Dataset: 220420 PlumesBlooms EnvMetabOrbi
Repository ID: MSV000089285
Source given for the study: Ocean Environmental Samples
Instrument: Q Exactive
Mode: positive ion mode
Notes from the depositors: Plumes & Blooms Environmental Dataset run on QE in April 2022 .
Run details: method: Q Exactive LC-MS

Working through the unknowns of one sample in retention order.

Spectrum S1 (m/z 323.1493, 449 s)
{"mz_values": [323.148,305.175,291.123,263.128,255.215,245.117,231.102,203.107,181.086,101.060], "intensity_values": [100,68,95,74,95,71,92,61,79,84], "annotation": ["precursor","","C16H19O5+","C15H19O4+","","C15H17O3+","C14H15O3+","C13H15O2+","C10H13O3+","C5H9O2+"]}
ID: Best ion formula, uncertain: C17H23O6+.

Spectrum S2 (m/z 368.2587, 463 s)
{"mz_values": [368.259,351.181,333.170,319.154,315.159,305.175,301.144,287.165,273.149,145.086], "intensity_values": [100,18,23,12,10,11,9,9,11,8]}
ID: Small ions: 145.086 C7H13O3+.

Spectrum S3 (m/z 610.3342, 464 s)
{"mz_values": [517.255,251.185,233.175,175.133,157.122,143.107,132.044,99.081,85.065,81.070], "intensity_values": [20,79,16,13,37,10,9,100,12,27], "annotation": ["C27H37N2O8+","C12H27O5+","C12H25O4+","C9H19O3+","C9H17O2+","C8H15O2+","C8H6NO+","C6H11O+","C5H9O+","C6H9+"]}
ID: Ion C30H48N3O10+, likely [M+NH4]+ of C30H44N2O10; structure open.

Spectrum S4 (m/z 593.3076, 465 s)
{"mz_values": [517.256,401.170,251.186,233.175,175.133,157.123,132.044,99.081,85.065,81.070], "intensity_values": [16,12,46,11,13,34,12,100,14,29], "annotation": ["C27H37N2O8+","C21H25N2O6+","C12H27O5+","C12H25O4+","C9H19O3+","C9H17O2+","C8H6NO+","C6H11O+","C5H9O+","C6H9+"]}
ID: Ion C30H45N2O10+, likely [M+H]+ of C30H44N2O10; structure open.

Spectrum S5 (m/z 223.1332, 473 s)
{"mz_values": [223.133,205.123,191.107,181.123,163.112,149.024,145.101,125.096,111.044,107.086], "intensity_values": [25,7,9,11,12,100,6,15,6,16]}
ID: Ion formula C13H19O3+; adduct and structure open. Much of the strong signal is not assigned to this ion.

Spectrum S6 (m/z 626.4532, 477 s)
{"mz_values": [626.454,608.443,590.433,216.233,198.222,184.073,150.128,107.086,98.097,95.086], "intensity_values": [100,23,2,11,11,4,6,2,2,2], "annotation": ["precursor","C37H58N3O4+","C37H56N3O3+","C13H30NO+","C13H28N+","C9H12O4+•","C10H16N+","C8H11+","C6H12N+","C7H11+"]}
ID: Best ion formula, uncertain: C37H60N3O5+. A better scan would help confirm this.

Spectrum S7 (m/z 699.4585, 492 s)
{"mz_values": [699.462,215.221,214.217,137.097,133.101,109.065,97.065,95.086,95.049,83.049], "intensity_values": [100,13,48,5,6,5,8,8,6,6], "annotation": ["precursor","","C13H28NO+","C9H13O+","C10H13+","C7H9O+","C6H9O+","C7H11+","C6H7O+","C5H7O+"]}
ID: Best ion formula, uncertain: C40H63N2O8+.

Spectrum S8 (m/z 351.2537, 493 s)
{"mz_values": [351.253,333.170,319.227,273.149,155.107,151.076,121.065,113.096,97.065,95.086], "intensity_values": [100,4,16,3,12,4,3,4,6,4], "annotation": ["precursor","","C20H31O3+","","C9H15O2+","C9H11O2+","C8H9O+","C7H13O+","C6H9O+","C7H11+"]}
ID: Best ion formula, uncertain: C21H35O4+.

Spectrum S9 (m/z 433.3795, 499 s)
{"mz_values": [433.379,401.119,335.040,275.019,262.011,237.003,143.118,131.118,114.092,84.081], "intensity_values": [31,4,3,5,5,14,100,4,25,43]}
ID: Small ions: 143.118 C7H15N2O+, 114.092 C6H12NO+, 84.081 C5H10N+. Candidate ion formulas, none certain: C27H49N2O2+, score 0.28.

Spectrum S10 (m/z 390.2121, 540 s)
{"mz_values": [373.187,355.192,245.137,227.127,187.097,169.086,129.055,111.044,101.060,83.049], "intensity_values": [100,15,8,12,86,17,14,44,15,12], "annotation": ["C18H29O8+","","","C12H19O4+","C9H15O4+","C9H13O3+","C6H9O3+","C6H7O2+","C5H9O2+","C5H7O+"]}
ID: Ion formula C18H32NO8+; adduct and structure open. A better scan would help confirm this.

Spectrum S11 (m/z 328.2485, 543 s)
{"mz_values": [328.249,310.238,293.175,279.123,176.128,158.118,155.107,140.107,97.101,83.086], "intensity_values": [35,11,8,7,37,100,15,28,8,24], "annotation": ["precursor","C18H32NO3+","","","C8H18NO3+","C8H16NO2+","C9H15O2+","C8H14NO+","C7H13+","C6H11+"]}
ID: [M+H]+ of C18H33NO4; probably CC(C)CC1NC(=O)CCCCCCCC(C)OC(=O)CC1O or a near isomer.

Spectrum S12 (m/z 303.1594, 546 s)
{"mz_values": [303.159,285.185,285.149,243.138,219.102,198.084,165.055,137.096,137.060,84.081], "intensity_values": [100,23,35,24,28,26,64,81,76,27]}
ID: Mass differences fit H2O to 285.149, C2H4O2 to 243.138. Small ions: 137.096 C9H13O+, 137.060 C8H9O2+, 84.081 C5H10N+.

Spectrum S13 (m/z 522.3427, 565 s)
{"mz_values": [522.343,248.150,192.123,132.102,119.086,105.070,104.107,93.070,91.054,79.054], "intensity_values": [100,2,10,2,3,4,13,3,5,4], "annotation": ["precursor","C11H22NO5+","C8H18NO4+","C6H14NO2+","C9H11+","C8H9+","C5H14NO+","C7H9+","C7H7+","C6H7+"]}
ID: Ion C29H48NO7+, likely [M+H]+ of C29H47NO7; structure open.

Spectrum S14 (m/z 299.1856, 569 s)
{"mz_values": [281.176,254.147,249.149,239.144,207.138,180.110,179.107,165.091,137.060,95.086], "intensity_values": [29,29,100,9,29,32,19,10,10,10], "annotation": ["","","C15H21O3+","","C13H19O2+","","C11H15O2+","C10H13O2+","C8H9O2+","C7H11+"]}
ID: Ion C16H27O5+, likely [M+H]+ of C16H26O5; structure open.

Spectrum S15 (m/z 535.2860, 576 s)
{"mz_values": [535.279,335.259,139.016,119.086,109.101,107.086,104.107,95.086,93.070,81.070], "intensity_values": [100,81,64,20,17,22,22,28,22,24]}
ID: Small ions: 119.086 C9H11+, 109.101 C8H13+, 107.086 C8H11+, 104.107 C5H14NO+, 95.086 C7H11+, 93.070 C7H9+, 81.070 C6H9+.

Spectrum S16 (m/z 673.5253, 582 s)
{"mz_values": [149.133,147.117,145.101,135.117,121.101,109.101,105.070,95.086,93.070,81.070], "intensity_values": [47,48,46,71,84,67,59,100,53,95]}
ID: Candidate ion formulas, none certain: C38H73O9+, score 0.86. If right, neutral C38H72O9, [M+H]+. Under C38H73O9+: fragment formulas: 149.133 C11H17+, 147.117 C11H15+, 145.101 C11H13+, 135.117 C10H15+, 121.101 C9H13+, 109.101 C8H13+, 105.070 C8H9+, 95.086 C7H11+, 93.070 C7H9+, 81.070 C6H9+.

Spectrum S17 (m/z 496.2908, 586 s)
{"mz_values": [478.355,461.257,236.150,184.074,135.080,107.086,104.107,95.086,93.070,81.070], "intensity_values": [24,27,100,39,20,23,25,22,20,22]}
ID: Candidate ion formulas, none certain: C26H42NO8+, score 0.67. Under C26H42NO8+: fragments: 236.150 C10H22NO5+, 135.080 C9H11O+, 107.086 C8H11+, 95.086 C7H11+, 93.070 C7H9+, 81.070 C6H9+.

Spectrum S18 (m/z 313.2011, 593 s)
{"mz_values": [296.194,295.195,278.184,263.164,207.102,179.107,170.154,109.101,95.086,81.070], "intensity_values": [49,74,40,100,80,31,41,22,31,22], "annotation": ["","","","C16H23O3+","","C11H15O2+","","C8H13+","C7H11+","C6H9+"]}
ID: Ion C17H29O5+, likely [M+H]+ of C17H28O5; structure open.

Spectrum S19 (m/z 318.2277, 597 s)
{"mz_values": [301.179,282.316,269.177,255.159,237.148,209.154,181.159,127.076,125.096,111.044], "intensity_values": [15,27,27,100,50,14,29,29,14,15], "annotation": ["","","","C14H23O4+","C14H21O3+","C13H21O2+","C12H21O+","C7H11O2+","C8H13O+","C6H7O2+"]}
ID: Best ion formula, uncertain: C16H32NO5+.

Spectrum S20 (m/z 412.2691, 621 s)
{"mz_values": [265.180,237.112,201.128,183.117,167.107,161.096,133.101,119.086,117.070,107.086], "intensity_values": [100,55,39,31,40,55,41,34,39,34], "annotation": ["C16H25O3+","C13H17O4+","C14H17O+","C14H15+","C10H15O2+","C11H13O+","C10H13+","C9H11+","C9H9+","C8H11+"]}
ID: Ion C22H38NO6+, likely [M+NH4]+ of C22H34O6; structure open.
Possible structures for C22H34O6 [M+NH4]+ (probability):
CCC=CCC(O)C=CC(O)C1CC(O)C(CC=CCC=CCCC(=O)O)O1: 0.08
CCC=CCC(O)C=CC1OC(C(O)CC=CCC=CCCC(=O)O)CC1O: 0.05
CCC(O)C=CC1OC(C(O)CC=CCC=CCC=CCCC(=O)O)CC1O: 0.04
CCC=CCC=CCC1OC(C(O)C=CC(O)CC=CCCC(=O)O)CC1O: 0.03
other: 0.80

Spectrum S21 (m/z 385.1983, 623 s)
{"mz_values": [385.199,367.226,324.326,158.118,121.102,117.055,109.101,107.086,95.086,81.070], "intensity_values": [100,25,25,20,19,19,20,21,21,24], "annotation": ["precursor","","","","C9H13+","C5H9O3+","C8H13+","C8H11+","C7H11+","C6H9+"]}
ID: Best ion formula, uncertain: C21H30NaO5+.

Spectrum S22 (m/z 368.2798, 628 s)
{"mz_values": [351.254,333.243,239.092,207.066,197.081,165.055,153.091,149.024,123.044,121.101], "intensity_values": [28,11,37,100,15,41,13,12,16,10], "annotation": ["C21H35O4+","C21H33O3+","","","C10H13O4+","C9H9O3+","C9H13O2+","C8H5O3+","C7H7O2+","C9H13+"]}
ID: Ion C21H38NO4+, likely [M+NH4]+ of C21H34O4; structure open.

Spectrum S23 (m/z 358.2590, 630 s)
{"mz_values": [309.206,281.211,253.144,249.185,239.128,221.117,193.122,165.055,137.060,115.039], "intensity_values": [100,81,62,19,19,39,45,19,17,33], "annotation": ["C18H29O4+","C17H29O3+","","C16H25O2+","","","C12H17O2+","C9H9O3+","C8H9O2+","C5H7O3+"]}
ID: Ion C19H36NO5+, likely [M+NH4]+ of C19H32O5; structure open.

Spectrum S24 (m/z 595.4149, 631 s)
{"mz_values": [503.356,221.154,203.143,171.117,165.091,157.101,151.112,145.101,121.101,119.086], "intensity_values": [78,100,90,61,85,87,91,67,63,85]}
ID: Candidate ion formulas, none certain: C41H55O3+, score 0.83. If right, neutral C41H54O3, [M+H]+. Under C41H55O3+: assigned ions: 221.154 C14H21O2+, 203.143 C14H19O+, 171.117 C13H15+, 165.091 C10H13O2+, 157.101 C12H13+, 151.112 C10H15O+, 145.101 C11H13+, 121.101 C9H13+, 119.086 C9H11+.

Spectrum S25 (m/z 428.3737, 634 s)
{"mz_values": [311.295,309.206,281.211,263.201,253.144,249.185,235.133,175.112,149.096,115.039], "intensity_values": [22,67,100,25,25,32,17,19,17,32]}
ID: Small ions: 149.096 C10H13O+, 115.039 C5H7O3+.

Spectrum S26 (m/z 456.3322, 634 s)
{"mz_values": [456.333,309.206,281.212,263.200,253.144,249.185,133.101,121.101,115.039,109.101], "intensity_values": [78,100,81,16,22,23,17,17,25,17], "annotation": ["precursor","C18H29O4+","C17H29O3+","C17H27O2+","C14H21O4+","C16H25O2+","C10H13+","C9H13+","C5H7O3+","C8H13+"]}
ID: Best ion formula, uncertain: C25H46NO6+.
Possible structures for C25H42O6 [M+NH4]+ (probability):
Herboxidiene, COC(C(C)O)C(C)C1OC1(C)CC(C)C=CC=C(C)C1OC(CC(=O)O)CCC1C: 0.13
other: 0.87

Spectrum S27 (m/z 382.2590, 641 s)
{"mz_values": [347.222,253.107,221.081,197.081,185.154,165.055,123.044,117.055,107.086,95.085], "intensity_values": [29,50,100,34,21,55,19,56,15,23], "annotation": ["C21H31O4+","C13H17O5+","","C10H13O4+","C11H21O2+","C9H9O3+","C7H7O2+","C5H9O3+","C8H11+","C7H11+"]}
ID: Best ion formula, uncertain: C21H36NO5+.

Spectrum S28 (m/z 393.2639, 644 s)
{"mz_values": [337.201,305.175,253.144,235.132,221.117,203.107,179.107,165.055,133.102,81.070], "intensity_values": [62,28,100,54,76,31,22,28,24,21], "annotation": ["C19H29O5+","C18H25O4+","C14H21O4+","C14H19O3+","C13H17O3+","C13H15O2+","C11H15O2+","C9H9O3+","C10H13+","C6H9+"]}
ID: Ion C23H37O5+, likely [M+H]+ of C23H36O5; structure open.

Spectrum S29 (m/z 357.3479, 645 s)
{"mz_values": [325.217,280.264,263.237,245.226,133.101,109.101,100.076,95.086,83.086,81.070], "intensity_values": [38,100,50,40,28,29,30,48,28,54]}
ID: Small ions: 133.101 C10H13+, 109.101 C8H13+, 100.076 C5H10NO+, 95.086 C7H11+, 83.086 C6H11+, 81.070 C6H9+. Candidate ion formulas, none certain: C21H45N2O2+, score 0.26.

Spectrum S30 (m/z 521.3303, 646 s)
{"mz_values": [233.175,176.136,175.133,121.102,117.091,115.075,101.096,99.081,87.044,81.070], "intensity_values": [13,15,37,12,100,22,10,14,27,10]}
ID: Small ions: 121.102 C9H13+, 117.091 C6H13O2+, 115.075 C6H11O2+, 101.096 C6H13O+, 99.081 C6H11O+, 87.044 C4H7O2+, 81.070 C6H9+. Candidate ion formulas, none certain: C30H49O5S+, score 0.11.
